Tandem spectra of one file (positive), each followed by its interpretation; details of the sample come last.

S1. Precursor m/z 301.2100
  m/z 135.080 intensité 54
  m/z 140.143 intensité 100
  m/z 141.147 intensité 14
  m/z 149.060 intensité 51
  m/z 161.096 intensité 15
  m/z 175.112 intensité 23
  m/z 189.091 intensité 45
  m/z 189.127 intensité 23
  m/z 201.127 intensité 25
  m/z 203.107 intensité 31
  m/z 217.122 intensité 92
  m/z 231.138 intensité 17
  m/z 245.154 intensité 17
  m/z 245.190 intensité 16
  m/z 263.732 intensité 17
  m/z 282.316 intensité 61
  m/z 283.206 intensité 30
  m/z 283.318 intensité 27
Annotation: By mass alone: 140.143 C9H18N+. Retention 16.9 min.

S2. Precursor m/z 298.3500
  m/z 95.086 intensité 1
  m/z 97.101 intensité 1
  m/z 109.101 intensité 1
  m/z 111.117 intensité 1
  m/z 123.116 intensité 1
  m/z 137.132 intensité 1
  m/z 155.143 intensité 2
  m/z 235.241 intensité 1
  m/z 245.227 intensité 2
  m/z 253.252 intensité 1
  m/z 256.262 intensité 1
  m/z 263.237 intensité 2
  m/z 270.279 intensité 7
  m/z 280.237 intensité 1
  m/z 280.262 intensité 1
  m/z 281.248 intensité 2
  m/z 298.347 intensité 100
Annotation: By mass alone: 97.101 C7H13+, 95.086 C7H11+. Retention 17.0 min.

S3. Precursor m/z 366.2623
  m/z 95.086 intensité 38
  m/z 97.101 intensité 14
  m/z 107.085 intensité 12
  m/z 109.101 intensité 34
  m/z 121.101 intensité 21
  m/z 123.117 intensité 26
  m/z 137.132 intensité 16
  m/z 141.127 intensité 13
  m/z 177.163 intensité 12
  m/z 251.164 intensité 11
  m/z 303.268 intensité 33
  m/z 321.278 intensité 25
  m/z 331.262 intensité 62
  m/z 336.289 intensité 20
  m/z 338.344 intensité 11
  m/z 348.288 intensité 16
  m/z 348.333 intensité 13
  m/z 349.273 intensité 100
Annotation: Best ion formula, uncertain: C21H36NO4+. A better scan would help confirm this. Retention 17.1 min.

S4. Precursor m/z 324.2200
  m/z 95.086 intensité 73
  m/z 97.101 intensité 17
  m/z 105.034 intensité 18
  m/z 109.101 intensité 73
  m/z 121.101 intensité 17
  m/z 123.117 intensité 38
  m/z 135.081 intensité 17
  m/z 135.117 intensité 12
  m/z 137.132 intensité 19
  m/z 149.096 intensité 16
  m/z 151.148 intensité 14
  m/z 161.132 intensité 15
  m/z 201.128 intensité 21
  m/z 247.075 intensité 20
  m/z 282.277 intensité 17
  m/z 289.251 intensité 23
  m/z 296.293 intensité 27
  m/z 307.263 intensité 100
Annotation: By mass alone: 161.132 C12H17+, 151.148 C11H19+, 137.132 C10H17+, 135.117 C10H15+, 123.117 C9H15+, 121.101 C9H13+, 109.101 C8H13+, 97.101 C7H13+, 95.086 C7H11+. Retention 17.3 min.

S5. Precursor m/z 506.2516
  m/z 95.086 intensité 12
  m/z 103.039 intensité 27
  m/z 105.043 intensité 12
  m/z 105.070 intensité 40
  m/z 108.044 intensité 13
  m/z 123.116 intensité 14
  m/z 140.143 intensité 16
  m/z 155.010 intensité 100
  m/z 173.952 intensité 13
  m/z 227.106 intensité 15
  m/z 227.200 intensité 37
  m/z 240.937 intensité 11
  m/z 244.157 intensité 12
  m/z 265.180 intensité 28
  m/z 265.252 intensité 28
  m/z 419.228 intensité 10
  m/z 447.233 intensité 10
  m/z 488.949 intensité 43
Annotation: By mass alone: 140.143 C9H18N+, 105.070 C8H9+, 103.039 C4H7O3+, 95.086 C7H11+. Retention 17.6 min.

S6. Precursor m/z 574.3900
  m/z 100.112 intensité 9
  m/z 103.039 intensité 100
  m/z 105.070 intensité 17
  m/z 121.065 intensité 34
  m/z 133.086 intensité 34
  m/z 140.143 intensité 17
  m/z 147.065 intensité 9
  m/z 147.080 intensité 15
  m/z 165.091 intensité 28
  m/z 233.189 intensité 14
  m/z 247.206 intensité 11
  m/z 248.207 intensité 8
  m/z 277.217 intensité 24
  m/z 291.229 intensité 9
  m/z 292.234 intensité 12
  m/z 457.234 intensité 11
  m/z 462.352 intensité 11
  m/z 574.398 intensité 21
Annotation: Best ion formula, uncertain: C30H56NO9+. Estimated probability 0.81. Retention 17.0 min.
Annotated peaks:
- 103.039 C4H7O3+
- 105.070 C8H9+
- 121.065 C8H9O+
- 133.086 C6H13O3+
- 147.065 C6H11O4+
- 147.080 C10H11O+
- 165.091 C10H13O2+
- 233.189 C16H25O+
- 247.206 C17H27O+
- 277.217 C18H29O2+
- 574.398 C30H56NO9+ (precursor)

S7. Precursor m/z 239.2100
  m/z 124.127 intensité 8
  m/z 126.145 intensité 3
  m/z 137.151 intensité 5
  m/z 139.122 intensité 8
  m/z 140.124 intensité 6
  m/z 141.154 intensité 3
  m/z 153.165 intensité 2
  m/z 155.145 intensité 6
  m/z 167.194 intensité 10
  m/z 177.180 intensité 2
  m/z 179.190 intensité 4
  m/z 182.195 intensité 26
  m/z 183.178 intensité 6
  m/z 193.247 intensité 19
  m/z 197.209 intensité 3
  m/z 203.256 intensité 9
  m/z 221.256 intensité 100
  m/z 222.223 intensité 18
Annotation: The ion is C14H27N2O+. A better scan would help confirm this. Much of the strong signal is not assigned to this ion. Retention 17.2 min.

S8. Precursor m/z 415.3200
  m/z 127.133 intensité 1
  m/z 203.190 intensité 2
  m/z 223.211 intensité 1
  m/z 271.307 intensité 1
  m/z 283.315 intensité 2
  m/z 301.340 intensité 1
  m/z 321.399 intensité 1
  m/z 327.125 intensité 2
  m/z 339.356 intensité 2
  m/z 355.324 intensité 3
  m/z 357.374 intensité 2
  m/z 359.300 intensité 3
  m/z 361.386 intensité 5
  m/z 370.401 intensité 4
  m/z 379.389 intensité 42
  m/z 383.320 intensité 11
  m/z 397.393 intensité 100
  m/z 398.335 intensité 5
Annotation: The ion is C27H43O3+. A better scan would help confirm this. Much of the strong signal is not assigned to this ion. Retention 16.7 min.

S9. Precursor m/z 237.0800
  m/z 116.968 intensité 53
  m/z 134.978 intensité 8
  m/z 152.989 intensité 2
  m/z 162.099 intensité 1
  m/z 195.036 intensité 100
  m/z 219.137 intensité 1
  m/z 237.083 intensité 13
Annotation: Probably not a sample metabolite as such: calcium adduct ion, CaC8H21O3S+. Estimated probability 0.93. Retention 16.9 min.

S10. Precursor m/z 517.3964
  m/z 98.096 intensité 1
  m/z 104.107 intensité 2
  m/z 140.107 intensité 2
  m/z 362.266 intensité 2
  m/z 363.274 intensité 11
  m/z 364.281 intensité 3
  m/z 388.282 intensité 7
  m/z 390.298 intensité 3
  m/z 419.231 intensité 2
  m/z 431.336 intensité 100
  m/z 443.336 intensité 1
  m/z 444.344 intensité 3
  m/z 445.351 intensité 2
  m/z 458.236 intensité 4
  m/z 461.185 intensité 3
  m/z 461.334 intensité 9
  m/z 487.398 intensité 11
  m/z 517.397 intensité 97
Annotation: Tentative formulas, best first: C26H53N4O6+, score 0.11. Retention 17.6 min.

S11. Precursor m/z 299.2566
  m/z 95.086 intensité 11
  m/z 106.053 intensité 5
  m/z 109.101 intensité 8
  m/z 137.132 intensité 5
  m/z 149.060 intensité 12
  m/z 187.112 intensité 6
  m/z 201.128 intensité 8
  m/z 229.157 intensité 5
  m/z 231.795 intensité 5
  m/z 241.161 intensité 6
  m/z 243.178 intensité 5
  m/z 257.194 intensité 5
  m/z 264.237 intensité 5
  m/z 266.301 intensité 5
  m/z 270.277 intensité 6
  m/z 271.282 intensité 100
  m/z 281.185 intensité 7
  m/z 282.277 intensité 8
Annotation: Best ion formula, uncertain: C18H35O3+. This spectrum alone may not be enough to confirm it. Retention 16.6 min.

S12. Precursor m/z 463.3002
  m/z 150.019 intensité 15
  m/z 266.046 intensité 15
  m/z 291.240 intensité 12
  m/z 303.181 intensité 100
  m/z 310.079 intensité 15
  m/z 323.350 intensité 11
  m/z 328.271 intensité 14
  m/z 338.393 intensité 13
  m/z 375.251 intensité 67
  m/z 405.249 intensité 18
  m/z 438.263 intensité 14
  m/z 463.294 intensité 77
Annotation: Tentative formulas, best first: C22H43N2O8+, score 0.09. Retention 16.6 min.

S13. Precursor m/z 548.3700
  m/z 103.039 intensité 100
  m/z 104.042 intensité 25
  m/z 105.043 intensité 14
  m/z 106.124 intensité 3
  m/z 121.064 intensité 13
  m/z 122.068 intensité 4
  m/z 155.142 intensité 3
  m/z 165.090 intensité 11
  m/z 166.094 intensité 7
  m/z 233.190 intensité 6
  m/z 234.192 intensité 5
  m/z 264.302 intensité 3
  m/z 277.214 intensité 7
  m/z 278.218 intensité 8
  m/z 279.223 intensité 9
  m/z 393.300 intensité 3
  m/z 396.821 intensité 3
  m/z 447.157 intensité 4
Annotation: Best ion formula, uncertain: C28H55NO7P+. A better scan would help confirm this. Estimated probability 0.68. Retention 16.8 min.
Annotated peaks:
- 103.039 C4H7O3+
- 121.064 C8H9O+
- 165.090 C10H13O2+
- 233.190 C16H25O+

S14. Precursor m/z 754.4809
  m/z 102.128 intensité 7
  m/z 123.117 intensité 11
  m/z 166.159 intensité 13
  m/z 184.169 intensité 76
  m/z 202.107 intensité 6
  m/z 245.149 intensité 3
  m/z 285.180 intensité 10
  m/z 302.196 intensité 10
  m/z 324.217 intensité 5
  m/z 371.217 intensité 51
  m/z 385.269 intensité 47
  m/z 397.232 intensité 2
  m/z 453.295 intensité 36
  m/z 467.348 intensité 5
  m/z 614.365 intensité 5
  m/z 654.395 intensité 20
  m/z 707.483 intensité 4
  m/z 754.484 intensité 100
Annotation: Best ion formula, uncertain: C39H68N3O11+. Estimated probability 0.59. Retention 16.9 min.
Annotated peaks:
- 102.128 C6H16N+
- 123.117 C9H15+
- 166.159 C11H20N+
- 184.169 C11H22NO+
- 202.107 C9H16NO4+
- 285.180 C14H25N2O4+
- 302.196 C15H28NO5+
- 324.217 C18H30NO4+
- 371.217 C18H31N2O6+
- 385.269 C20H37N2O5+
- 453.295 C24H41N2O6+
- 467.348 C26H47N2O5+
- 614.365 C30H52N3O10+ loss of C9H16O
- 754.484 C39H68N3O11+ (precursor)

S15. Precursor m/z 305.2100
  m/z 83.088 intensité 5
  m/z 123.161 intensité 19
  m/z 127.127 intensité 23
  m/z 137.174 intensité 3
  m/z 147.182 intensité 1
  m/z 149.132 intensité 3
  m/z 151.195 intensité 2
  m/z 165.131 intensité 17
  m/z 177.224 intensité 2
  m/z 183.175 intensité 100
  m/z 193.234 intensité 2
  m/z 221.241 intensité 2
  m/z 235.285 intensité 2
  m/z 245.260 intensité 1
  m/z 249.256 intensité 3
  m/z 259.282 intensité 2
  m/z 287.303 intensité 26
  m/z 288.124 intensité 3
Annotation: Likely formula C19H28O3 ([M+H]+, ion C19H29O3+). A better scan would help confirm this. Estimated probability 0.88. Retention 16.9 min.
Annotated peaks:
- 183.175 C12H23O+ loss of C7H6O2

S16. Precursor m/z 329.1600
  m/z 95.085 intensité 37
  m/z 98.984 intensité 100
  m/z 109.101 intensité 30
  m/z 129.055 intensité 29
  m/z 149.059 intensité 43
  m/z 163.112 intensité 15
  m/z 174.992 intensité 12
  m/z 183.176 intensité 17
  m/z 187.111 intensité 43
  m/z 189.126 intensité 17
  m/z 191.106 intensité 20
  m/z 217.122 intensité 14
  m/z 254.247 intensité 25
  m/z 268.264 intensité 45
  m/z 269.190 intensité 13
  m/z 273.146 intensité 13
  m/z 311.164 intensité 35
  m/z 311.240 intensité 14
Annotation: By mass alone: 109.101 C8H13+, 95.085 C7H11+. Retention 17.5 min.

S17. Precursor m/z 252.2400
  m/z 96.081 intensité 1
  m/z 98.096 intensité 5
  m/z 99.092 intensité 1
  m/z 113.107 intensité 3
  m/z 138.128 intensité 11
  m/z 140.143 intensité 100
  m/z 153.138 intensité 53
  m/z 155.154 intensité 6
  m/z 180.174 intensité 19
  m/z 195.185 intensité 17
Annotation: Likely formula C15H29N3 ([M+H]+, ion C15H30N3+). Estimated probability 0.76. Retention 17.8 min.
Annotated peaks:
- 98.096 C6H12N+ loss of C9H18N2
- 138.128 C9H16N+ loss of C6H14N2
- 140.143 C9H18N+ loss of C6H12N2
- 153.138 C9H17N2+ loss of C6H13N
- 155.154 C9H19N2+ loss of C6H11N
- 180.174 C12H22N+ loss of C3H8N2
- 195.185 C12H23N2+ loss of C3H7N

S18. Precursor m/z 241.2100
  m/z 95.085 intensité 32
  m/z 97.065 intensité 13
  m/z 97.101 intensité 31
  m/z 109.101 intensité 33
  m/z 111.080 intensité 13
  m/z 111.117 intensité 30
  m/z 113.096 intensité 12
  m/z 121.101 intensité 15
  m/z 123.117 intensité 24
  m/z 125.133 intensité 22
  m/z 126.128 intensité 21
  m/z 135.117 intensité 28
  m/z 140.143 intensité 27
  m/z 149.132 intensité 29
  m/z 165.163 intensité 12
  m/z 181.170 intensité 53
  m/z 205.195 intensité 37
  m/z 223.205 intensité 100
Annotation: No annotation. Retention 17.9 min.

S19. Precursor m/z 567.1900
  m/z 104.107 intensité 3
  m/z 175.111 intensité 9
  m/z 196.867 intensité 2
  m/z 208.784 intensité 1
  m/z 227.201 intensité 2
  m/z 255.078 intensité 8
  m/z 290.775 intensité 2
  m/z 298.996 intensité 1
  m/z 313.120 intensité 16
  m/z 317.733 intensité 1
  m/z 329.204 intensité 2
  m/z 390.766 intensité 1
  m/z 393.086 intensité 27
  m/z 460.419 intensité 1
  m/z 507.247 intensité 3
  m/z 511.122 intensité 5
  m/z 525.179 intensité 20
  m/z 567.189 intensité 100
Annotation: Losses from the precursor: C2H2O to 525.179. By mass alone: 104.107 C5H14NO+. Retention 18.0 min.

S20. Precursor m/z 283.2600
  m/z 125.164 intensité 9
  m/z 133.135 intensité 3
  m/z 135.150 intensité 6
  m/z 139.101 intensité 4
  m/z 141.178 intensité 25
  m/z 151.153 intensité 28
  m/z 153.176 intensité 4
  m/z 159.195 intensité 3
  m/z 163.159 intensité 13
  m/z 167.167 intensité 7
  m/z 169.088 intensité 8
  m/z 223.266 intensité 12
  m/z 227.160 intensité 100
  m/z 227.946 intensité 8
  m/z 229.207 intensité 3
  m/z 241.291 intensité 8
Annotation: Best ion formula, uncertain: C18H35O2+. A better scan would help confirm this. Much of the strong signal is not assigned to this ion. Retention 17.0 min.

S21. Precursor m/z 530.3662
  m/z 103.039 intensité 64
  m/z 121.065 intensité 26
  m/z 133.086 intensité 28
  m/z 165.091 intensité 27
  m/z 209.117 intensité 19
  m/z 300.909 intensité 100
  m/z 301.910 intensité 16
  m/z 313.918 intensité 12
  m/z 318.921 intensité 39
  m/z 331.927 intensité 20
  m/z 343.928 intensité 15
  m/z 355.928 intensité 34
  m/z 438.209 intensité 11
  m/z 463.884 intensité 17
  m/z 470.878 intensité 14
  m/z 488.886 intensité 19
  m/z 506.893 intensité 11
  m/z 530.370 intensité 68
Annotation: Best ion formula, uncertain: C28H52NO8+. Much of the strong signal is not assigned to this ion. Retention 17.2 min.

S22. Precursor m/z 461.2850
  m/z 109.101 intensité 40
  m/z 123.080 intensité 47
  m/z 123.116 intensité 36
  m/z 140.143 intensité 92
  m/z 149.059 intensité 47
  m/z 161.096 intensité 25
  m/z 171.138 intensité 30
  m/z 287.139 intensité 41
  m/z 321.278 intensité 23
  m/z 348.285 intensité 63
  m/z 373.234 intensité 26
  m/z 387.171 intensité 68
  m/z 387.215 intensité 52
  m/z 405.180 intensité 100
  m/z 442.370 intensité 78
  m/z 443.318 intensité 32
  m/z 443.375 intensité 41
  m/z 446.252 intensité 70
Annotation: By mass alone: 140.143 C9H18N+, 109.101 C8H13+. Retention 17.4 min.

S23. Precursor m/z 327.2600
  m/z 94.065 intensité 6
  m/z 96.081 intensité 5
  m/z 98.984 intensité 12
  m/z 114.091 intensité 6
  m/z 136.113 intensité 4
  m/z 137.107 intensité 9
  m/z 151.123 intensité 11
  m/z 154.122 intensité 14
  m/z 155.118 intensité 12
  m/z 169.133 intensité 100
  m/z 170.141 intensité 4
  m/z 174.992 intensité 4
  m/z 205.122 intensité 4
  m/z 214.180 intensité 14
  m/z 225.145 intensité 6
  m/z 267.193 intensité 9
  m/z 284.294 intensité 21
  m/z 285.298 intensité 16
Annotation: By mass alone: 137.107 C8H13N2+, 94.065 C6H8N+. Retention 17.6 min.

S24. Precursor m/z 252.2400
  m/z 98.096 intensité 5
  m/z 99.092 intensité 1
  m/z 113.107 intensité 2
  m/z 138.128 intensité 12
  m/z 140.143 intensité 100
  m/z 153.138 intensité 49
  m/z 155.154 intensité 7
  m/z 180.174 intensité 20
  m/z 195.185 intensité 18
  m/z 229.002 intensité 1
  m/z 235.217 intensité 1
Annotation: Likely formula C15H29N3 ([M+H]+, ion C15H30N3+). Estimated probability 0.76. Retention 16.8 min.
Annotated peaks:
- 98.096 C6H12N+ loss of C9H18N2
- 138.128 C9H16N+ loss of C6H14N2
- 140.143 C9H18N+ loss of C6H12N2
- 153.138 C9H17N2+ loss of C6H13N
- 155.154 C9H19N2+ loss of C6H11N
- 180.174 C12H22N+ loss of C3H8N2
- 195.185 C12H23N2+ loss of C3H7N

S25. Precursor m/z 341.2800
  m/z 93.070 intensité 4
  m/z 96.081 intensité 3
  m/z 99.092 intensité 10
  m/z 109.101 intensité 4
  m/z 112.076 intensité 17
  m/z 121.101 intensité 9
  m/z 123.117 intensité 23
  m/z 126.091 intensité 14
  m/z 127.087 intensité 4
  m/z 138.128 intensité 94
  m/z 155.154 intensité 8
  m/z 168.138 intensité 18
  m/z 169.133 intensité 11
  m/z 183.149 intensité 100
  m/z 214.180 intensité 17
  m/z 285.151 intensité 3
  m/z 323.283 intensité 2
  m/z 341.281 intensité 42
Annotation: Best ion formula, uncertain: C19H37N2O3+. Estimated probability 0.63. Retention 17.0 min.
Annotated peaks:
- 99.092 C5H11N2+
- 112.076 C6H10NO+
- 121.101 C9H13+
- 123.117 C9H15+
- 126.091 C7H12NO+
- 138.128 C9H16N+
- 155.154 C9H19N2+ loss of C10H18O3
- 168.138 C10H18NO+ loss of C9H19NO2
- 169.133 C9H17N2O+ loss of C10H20O2
- 183.149 C10H19N2O+ loss of C9H18O2
- 214.180 C12H24NO2+ loss of C7H13NO
- 341.281 C19H37N2O3+ (precursor)

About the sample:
Source: Homo sapiens
MS platform: LTQ Orbitrap Velos
Treatment: mock infection
Material: primary human airway epithelial cells
Method: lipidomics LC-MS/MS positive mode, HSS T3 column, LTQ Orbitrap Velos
Time: 48 h
Dataset: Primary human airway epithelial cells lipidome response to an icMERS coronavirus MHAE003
